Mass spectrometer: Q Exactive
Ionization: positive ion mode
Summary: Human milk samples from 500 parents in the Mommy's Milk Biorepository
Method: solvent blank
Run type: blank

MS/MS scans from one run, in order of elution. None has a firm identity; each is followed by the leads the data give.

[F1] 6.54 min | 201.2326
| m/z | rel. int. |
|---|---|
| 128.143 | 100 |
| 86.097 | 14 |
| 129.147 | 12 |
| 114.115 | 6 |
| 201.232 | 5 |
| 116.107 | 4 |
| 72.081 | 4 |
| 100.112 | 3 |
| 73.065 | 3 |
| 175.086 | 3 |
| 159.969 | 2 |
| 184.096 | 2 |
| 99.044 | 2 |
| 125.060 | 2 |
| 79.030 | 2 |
Ion C12H29N2+, likely [M+H]+ of C12H28N2; structure open. Likely class: Organonitrogen compounds. (p = 0.81).
Structure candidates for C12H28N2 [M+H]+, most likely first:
- N,N,N',N'-tetraethylbutane-1,4-diamine, CCN(CC)CCCCN(CC)CC: 0.23
- other: 0.77
Annotated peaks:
- m/z 201.232 precursor
- m/z 128.143 C8H18N+ (C4H11N lost)
- m/z 86.097 C5H12N+

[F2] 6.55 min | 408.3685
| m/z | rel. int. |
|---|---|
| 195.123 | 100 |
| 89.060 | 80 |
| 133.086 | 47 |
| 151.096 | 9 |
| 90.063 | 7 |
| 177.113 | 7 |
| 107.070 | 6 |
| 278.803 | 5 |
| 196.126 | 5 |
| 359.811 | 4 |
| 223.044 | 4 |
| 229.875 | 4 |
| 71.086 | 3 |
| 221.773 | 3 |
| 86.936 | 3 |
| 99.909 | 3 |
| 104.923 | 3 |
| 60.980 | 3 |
Tentatively 2-[2-[2-(2-tetradecoxyethoxy)ethoxy]ethoxy]ethanol, CCCCCCCCCCCCCCOCCOCCOCCOCCO or a related isomer (C22H46O5, [M+NH4]+). Likely class: Organooxygen compounds. (p = 0.63).
Structure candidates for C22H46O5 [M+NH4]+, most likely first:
- 2-[2-[2-(2-tetradecoxyethoxy)ethoxy]ethoxy]ethanol, CCCCCCCCCCCCCCOCCOCCOCCOCCO: 0.63
- other: 0.37
Annotated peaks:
- m/z 195.123 C8H19O5+
- m/z 151.096 C6H15O4+
- m/z 107.070 C4H11O3+

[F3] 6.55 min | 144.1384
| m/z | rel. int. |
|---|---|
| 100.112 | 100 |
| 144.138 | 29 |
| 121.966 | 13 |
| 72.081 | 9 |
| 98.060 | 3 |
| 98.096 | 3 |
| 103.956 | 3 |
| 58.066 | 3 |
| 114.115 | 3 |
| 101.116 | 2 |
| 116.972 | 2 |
Ion C8H18NO+, likely [M+H]+ of C8H17NO; structure open. (p = 0.72).
Annotated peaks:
- m/z 144.138 precursor
- m/z 100.112 C6H14N+ (C2H4O lost)
- m/z 72.081 C4H10N+ (C4H8O lost)

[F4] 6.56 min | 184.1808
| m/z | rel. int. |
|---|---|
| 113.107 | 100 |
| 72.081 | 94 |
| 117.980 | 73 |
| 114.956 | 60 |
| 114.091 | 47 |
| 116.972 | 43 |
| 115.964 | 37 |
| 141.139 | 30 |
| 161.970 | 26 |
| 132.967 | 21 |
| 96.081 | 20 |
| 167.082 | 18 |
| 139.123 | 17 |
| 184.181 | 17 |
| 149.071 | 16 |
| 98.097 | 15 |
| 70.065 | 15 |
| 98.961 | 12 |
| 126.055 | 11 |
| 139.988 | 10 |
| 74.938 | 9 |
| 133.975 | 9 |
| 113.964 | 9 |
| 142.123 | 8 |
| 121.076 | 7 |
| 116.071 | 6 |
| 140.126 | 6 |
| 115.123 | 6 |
Best ion formula, uncertain: C10H22N3+. Some main peaks are unassigned, so the spectrum may be mixed.

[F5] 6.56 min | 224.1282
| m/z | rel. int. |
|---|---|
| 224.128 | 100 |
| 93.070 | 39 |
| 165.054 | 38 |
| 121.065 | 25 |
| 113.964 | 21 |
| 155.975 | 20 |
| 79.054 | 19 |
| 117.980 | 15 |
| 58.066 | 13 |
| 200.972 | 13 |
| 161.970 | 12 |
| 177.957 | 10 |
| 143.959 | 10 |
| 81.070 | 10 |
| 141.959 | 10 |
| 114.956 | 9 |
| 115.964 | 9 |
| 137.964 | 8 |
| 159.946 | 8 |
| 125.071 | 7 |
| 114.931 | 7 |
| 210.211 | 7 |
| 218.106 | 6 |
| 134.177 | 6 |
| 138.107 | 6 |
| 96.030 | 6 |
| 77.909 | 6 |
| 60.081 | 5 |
The ion is C12H18NO3+.

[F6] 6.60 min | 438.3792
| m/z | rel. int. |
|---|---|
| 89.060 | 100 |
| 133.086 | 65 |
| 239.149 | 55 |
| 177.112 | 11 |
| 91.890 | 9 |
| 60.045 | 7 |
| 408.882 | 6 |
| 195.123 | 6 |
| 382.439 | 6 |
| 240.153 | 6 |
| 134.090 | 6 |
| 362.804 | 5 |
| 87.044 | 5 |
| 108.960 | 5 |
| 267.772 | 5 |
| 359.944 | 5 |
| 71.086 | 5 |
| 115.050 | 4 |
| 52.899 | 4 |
Ion C23H52NO6+, likely [M+NH4]+ of C23H48O6; structure open. Likely class: Organooxygen compounds. (p = 0.88).
Structure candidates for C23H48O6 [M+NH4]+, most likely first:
- 2-[2-[2-[2-(2-tridecoxyethoxy)ethoxy]ethoxy]ethoxy]ethanol, CCCCCCCCCCCCCOCCOCCOCCOCCOCCO: 0.13
- CCCCCCCCCCCC(C)OCCOCCOCCOCCOCCO (in silico): 0.08
- CCCCCCCC(CCCCC)OCCOCCOCCOCCOCCO: 0.03
- other: 0.76
Annotated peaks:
- m/z 239.149 C10H23O6+
- m/z 195.123 C8H19O5+
- m/z 87.044 C4H7O2+
- m/z 71.086 C5H11+

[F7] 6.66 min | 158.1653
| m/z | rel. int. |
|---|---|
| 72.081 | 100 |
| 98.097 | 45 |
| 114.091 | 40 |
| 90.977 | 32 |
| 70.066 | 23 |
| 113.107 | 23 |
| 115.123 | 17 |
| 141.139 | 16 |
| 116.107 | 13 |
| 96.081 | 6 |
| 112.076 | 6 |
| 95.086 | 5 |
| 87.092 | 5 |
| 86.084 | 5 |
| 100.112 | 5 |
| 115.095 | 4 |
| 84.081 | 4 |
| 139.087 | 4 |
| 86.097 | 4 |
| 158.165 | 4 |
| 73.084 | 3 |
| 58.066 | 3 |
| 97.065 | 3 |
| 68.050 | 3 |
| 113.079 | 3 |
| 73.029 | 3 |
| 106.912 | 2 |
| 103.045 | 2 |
Ion C8H20N3+, likely [M+H]+ of C8H19N3; structure open. (p = 0.83).
Annotated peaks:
- m/z 158.165 precursor
- m/z 141.139 C8H17N2+ (NH3 lost)
- m/z 115.123 C6H15N2+ (C2H5N lost)
- m/z 113.107 C6H13N2+ (C2H7N lost)
- m/z 100.112 C6H14N+ (C2H6N2 lost)
- m/z 98.097 C6H12N+ (C2H8N2 lost)
- m/z 87.092 C4H11N2+ (C4H9N lost)
- m/z 72.081 C4H10N+ (C4H10N2 lost)
- m/z 70.066 C4H8N+ (C4H12N2 lost)

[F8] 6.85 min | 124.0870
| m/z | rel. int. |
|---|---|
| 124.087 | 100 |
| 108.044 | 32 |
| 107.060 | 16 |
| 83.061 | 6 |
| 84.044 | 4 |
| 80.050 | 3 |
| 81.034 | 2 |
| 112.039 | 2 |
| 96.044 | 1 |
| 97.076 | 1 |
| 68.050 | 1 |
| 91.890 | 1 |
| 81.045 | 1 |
Ion C6H10N3+, likely [M+H]+ of C6H9N3; structure open.

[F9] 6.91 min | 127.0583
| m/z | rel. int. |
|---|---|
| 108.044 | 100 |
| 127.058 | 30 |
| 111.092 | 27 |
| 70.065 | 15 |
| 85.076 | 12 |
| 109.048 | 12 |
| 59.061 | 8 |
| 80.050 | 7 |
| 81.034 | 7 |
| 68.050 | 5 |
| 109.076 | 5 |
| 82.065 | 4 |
Ion C6H8NO2+, likely [M+H]+ of C6H7NO2; structure open. The selected precursor is its M+1 isotope peak. (p = 0.79)

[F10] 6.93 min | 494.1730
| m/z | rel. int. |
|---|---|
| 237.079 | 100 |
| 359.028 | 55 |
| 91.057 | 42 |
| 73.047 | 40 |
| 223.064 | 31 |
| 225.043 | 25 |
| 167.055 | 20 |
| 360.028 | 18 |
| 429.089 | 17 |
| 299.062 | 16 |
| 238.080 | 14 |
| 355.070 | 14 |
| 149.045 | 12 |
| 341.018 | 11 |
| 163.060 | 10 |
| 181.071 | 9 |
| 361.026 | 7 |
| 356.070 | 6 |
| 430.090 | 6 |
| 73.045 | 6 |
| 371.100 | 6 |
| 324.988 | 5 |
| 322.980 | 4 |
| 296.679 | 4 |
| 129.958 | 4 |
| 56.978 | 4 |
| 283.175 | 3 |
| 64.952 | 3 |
Likely siloxane background ion. (p = 0.95)

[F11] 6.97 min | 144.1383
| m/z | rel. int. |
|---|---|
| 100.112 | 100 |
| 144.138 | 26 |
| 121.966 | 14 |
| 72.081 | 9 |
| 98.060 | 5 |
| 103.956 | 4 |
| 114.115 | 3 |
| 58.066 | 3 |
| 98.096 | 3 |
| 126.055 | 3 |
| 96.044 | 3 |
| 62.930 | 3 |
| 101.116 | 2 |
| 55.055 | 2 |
Ion C8H18NO+, likely [M+H]+ of C8H17NO; structure open. (p = 0.72).
Annotated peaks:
- m/z 144.138 precursor
- m/z 100.112 C6H14N+ (C2H4O lost)
- m/z 72.081 C4H10N+ (C4H8O lost)

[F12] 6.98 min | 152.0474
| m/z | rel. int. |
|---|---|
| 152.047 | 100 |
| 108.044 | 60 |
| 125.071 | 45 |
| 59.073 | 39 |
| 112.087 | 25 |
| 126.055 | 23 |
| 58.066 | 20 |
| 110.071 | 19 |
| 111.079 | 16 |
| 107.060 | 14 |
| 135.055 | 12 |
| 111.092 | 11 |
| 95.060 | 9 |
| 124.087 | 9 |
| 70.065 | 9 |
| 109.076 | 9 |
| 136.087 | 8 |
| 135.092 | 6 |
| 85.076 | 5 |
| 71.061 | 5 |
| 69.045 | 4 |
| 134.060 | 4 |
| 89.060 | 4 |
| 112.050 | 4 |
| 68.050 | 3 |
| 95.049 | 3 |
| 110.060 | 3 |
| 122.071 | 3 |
Best ion formula, uncertain: C6H11KNO+. This ion alone may not settle the call. Some main peaks are unassigned, so the spectrum may be mixed.

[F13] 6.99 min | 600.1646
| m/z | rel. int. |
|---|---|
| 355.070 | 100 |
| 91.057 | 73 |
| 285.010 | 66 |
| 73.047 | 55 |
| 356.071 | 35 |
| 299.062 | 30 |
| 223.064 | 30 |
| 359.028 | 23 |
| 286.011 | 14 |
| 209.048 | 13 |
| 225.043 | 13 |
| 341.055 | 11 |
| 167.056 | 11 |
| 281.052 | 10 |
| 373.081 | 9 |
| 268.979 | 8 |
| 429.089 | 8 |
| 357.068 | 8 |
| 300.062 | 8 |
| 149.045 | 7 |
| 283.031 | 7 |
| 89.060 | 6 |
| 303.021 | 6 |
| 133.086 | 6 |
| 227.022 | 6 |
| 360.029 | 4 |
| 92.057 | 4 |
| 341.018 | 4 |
Likely siloxane background ion. (p = 0.95)

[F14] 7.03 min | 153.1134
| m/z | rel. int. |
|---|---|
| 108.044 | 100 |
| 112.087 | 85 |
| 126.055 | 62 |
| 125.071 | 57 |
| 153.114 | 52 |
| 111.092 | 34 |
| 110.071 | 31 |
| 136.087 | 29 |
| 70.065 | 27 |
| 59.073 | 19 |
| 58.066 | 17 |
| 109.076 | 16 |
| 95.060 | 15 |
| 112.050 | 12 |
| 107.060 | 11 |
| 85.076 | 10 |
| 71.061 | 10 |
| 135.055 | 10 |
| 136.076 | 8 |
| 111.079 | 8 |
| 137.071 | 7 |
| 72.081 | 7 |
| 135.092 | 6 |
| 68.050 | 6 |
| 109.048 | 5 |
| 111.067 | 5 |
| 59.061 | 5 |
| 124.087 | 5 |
The ion is C7H13N4+. (p = 0.99).
Annotated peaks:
- m/z 153.114 precursor
- m/z 136.087 C7H10N3+ (NH3 lost)
- m/z 124.087 C6H10N3+ (CH3N lost)
- m/z 112.087 C5H10N3+ (C2H3N lost)
- m/z 111.092 C6H11N2+ (CH2N2 lost)
- m/z 111.067 C4H7N4+ (C3H6 lost)
- m/z 110.071 C5H8N3+ (C2H5N lost)
- m/z 109.076 C6H9N2+ (CH4N2 lost)
- m/z 107.060 C6H7N2+ (CH6N2 lost)
- m/z 95.060 C5H7N2+ (C2H6N2 lost)
- m/z 85.076 C4H9N2+ (C3H4N2 lost)
- m/z 72.081 C4H10N+ (C3H3N3 lost)
- m/z 71.061 C3H7N2+ (C4H6N2 lost)
- m/z 70.065 C4H8N+ (C3H5N3 lost)
- m/z 68.050 C4H6N+ (C3H7N3 lost)
- m/z 59.061 C2H7N2+ (C5H6N2 lost)
- m/z 58.066 C3H8N+ (C4H5N3 lost)

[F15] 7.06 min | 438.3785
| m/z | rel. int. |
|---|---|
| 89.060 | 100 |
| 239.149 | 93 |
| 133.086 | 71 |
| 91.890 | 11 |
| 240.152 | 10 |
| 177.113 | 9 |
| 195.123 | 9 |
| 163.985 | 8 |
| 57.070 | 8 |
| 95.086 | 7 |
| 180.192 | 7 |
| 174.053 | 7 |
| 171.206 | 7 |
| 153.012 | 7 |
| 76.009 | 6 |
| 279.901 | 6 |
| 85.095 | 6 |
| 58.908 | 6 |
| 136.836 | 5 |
Ion C23H52NO6+, likely [M+NH4]+ of C23H48O6; structure open. Likely class: Organooxygen compounds. (p = 0.87).
Structure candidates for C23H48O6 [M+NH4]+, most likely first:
- 2-[2-[2-[2-(2-tridecoxyethoxy)ethoxy]ethoxy]ethoxy]ethanol, CCCCCCCCCCCCCOCCOCCOCCOCCOCCO: 0.13
- CCCCCCCCCCCC(C)OCCOCCOCCOCCOCCO (in silico): 0.08
- CCCCCCCC(CCCCC)OCCOCCOCCOCCOCCO: 0.03
- other: 0.76
Annotated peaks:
- m/z 239.149 C10H23O6+
- m/z 195.123 C8H19O5+
- m/z 95.086 C7H11+
- m/z 57.070 C4H9+

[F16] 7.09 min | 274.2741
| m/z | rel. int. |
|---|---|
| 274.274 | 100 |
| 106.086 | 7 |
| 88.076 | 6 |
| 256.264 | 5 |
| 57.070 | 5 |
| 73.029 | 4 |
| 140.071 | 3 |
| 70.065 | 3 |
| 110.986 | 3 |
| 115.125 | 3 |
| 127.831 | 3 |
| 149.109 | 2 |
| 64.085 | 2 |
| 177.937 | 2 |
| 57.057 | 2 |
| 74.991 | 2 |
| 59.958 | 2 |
Tentatively Lauryldiethanolamine, CCCCCCCCCCCCN(CCO)CCO or a related isomer (C16H35NO2, [M+H]+). (p = 0.61).
Structure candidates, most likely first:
- Lauryldiethanolamine, CCCCCCCCCCCCN(CCO)CCO as [M+H]+: 0.43
- Palmitic acid, CCCCCCCCCCCCCCCC(=O)O as [M+NH4]+: 0.06
- Methyl pentadecanoate, CCCCCCCCCCCCCCC(=O)OC as [M+NH4]+: 0.03
- other: 0.48
Annotated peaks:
- m/z 274.274 precursor
- m/z 256.264 C16H34NO+ (H2O lost)
- m/z 106.086 C4H12NO2+
- m/z 88.076 C4H10NO+
- m/z 73.029 C3H5O2+
- m/z 70.065 C4H8N+
- m/z 57.070 C4H9+

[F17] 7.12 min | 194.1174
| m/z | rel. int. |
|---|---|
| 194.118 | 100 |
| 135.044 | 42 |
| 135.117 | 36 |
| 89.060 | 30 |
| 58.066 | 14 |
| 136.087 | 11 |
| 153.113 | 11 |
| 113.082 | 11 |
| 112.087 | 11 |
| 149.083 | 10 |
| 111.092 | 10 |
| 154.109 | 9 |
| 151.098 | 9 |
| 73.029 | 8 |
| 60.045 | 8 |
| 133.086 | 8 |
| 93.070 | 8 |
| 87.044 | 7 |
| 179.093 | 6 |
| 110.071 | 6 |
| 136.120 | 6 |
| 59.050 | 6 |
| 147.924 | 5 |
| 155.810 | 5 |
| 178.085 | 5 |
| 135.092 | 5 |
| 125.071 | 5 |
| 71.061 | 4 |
Ion C11H16NO2+, likely [M+H]+ of C11H15NO2; structure open. This scan alone may not settle the call. (p = 0.86).
Annotated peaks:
- m/z 194.118 precursor
- m/z 178.085 C10H12NO2+ (CH4 lost)
- m/z 135.117 C10H15+ (CHNO2 lost)
- m/z 135.044 C8H7O2+ (C3H9N lost)
- m/z 93.070 C7H9+
- m/z 87.044 C4H7O2+
- m/z 73.029 C3H5O2+
- m/z 60.045 C2H6NO+
- m/z 59.050 C3H7O+
- m/z 58.066 C3H8N+

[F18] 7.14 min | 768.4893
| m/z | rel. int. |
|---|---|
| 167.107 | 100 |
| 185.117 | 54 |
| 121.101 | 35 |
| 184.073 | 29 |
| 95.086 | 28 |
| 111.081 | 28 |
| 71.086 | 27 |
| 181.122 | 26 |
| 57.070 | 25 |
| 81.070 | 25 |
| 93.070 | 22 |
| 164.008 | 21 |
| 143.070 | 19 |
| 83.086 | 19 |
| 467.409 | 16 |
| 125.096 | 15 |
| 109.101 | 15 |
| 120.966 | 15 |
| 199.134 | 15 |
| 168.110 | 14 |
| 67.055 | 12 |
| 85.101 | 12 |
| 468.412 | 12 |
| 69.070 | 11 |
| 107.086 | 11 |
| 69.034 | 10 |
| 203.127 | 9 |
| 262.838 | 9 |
[M+NH4]+ of C41H66O12, probably Monactin, CCC1CC2CCC(O2)C(C)C(=O)OC(C)CC2CCC(O2)C(C)C(=O)OC(C)CC2CCC(O2)C(C)C(=O)OC(C)CC2CCC(O2)C(C)C(=O)O1. This scan alone may not settle the call. (p = 0.72).
Structure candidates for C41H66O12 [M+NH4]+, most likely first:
- Monactin, CCC1CC2CCC(O2)C(C)C(=O)OC(C)CC2CCC(O2)C(C)C(=O)OC(C)CC2CCC(O2)C(C)C(=O)OC(C)CC2CCC(O2)C(C)C(=O)O1: 0.72
- other: 0.28
Annotated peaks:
- m/z 467.409 C29H55O4+
- m/z 203.127 C10H19O4+
- m/z 199.134 C11H19O3+
- m/z 185.117 C10H17O3+
- m/z 184.073 C9H12O4+•
- m/z 181.122 C11H17O2+
- m/z 167.107 C10H15O2+
- m/z 143.070 C7H11O3+
- m/z 125.096 C8H13O+
- m/z 121.101 C9H13+
- m/z 111.081 C7H11O+
- m/z 109.101 C8H13+
- m/z 107.086 C8H11+
- m/z 95.086 C7H11+
- m/z 93.070 C7H9+
- m/z 85.101 C6H13+
- m/z 83.086 C6H11+
- m/z 81.070 C6H9+
- m/z 71.086 C5H11+
- m/z 69.070 C5H9+
- m/z 69.034 C4H5O+
- m/z 67.055 C5H7+
- m/z 57.070 C4H9+

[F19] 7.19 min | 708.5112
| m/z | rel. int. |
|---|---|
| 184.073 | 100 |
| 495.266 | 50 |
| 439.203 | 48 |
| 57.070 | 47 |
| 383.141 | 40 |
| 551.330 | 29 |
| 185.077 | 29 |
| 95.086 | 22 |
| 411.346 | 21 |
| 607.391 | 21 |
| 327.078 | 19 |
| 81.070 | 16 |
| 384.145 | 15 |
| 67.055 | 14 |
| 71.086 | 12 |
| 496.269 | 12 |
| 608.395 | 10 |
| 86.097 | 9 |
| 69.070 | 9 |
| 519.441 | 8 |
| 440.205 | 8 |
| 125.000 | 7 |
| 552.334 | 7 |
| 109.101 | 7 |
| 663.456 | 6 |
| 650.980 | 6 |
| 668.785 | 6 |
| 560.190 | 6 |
By mass alone: 109.101 C8H13+, 95.086 C7H11+, 86.097 C5H12N+, 81.070 C6H9+, 71.086 C5H11+, 69.070 C5H9+, 67.055 C5H7+, 57.070 C4H9+.
